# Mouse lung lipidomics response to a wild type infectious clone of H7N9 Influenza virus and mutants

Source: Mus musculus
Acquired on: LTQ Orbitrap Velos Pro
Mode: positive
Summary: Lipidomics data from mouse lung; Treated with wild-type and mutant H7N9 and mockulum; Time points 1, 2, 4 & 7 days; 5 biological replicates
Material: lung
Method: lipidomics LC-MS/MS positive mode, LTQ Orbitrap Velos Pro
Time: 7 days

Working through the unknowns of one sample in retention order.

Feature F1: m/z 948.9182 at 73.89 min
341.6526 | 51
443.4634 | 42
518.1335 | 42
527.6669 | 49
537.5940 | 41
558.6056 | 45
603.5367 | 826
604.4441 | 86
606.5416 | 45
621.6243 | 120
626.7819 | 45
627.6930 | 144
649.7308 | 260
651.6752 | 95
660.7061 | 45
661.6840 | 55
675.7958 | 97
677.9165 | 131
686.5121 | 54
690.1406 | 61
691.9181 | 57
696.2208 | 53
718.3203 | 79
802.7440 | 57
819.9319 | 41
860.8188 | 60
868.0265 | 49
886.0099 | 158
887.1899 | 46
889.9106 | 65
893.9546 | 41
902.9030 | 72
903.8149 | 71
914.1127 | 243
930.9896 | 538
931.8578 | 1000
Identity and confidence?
Best ion formula, uncertain: C61H120NO5+. The selected precursor is its M+2 isotope peak.

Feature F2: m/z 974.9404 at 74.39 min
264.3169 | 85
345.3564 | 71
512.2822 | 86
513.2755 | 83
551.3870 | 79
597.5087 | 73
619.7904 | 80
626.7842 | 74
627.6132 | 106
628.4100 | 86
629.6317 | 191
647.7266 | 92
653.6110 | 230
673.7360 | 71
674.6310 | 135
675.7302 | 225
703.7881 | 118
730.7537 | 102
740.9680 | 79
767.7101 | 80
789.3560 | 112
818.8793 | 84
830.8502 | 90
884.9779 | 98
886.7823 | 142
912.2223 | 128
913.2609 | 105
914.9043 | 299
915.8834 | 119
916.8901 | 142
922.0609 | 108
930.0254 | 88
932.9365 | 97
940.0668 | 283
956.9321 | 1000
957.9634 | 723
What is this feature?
Best ion formula, uncertain: C63H124NO5+.

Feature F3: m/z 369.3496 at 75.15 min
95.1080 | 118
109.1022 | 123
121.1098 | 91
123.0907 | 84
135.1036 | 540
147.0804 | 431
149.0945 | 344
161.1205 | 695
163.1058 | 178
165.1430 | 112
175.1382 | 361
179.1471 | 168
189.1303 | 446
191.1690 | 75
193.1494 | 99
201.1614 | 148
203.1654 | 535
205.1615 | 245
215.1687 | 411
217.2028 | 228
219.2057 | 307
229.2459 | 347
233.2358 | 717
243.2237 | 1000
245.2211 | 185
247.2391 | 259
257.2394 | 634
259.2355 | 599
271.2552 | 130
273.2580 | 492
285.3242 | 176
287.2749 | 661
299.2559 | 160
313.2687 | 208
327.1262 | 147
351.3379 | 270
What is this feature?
The ion is C27H45+. This scan alone may not settle the call. Some main peaks are unassigned, so the spectrum may be mixed.
